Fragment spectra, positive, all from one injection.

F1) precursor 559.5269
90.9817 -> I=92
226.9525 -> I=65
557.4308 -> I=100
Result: Likely inorganic or metal-containing ion. This scan alone may not settle the call. Confidence 0.77. RT = 11.5 min

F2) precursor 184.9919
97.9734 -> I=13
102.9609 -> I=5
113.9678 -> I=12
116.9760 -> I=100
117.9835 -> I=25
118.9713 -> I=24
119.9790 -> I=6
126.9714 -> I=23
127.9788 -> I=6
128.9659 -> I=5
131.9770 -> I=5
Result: Likely inorganic or metal-containing ion. Confidence 0.80. RT = 12.4 min

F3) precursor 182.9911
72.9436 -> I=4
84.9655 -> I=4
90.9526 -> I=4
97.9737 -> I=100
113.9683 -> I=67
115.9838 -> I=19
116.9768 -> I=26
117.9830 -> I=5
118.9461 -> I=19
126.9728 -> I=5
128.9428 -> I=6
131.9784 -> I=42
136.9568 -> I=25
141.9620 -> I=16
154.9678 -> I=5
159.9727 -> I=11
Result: Likely inorganic or metal-containing ion. Confidence 0.80. RT = 12.5 min

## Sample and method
Source: Mus musculus
Instrument: impact
Sample metadata: method: LC-MS C18 positive ESI, maXis Impact; time: day 3 post-infection; material: feces; extract: 50% methanol; treatment: uninfected control; infection phase: post; latitude and longitude as deposited: 32.84 N, 117.26 W; health: healthy
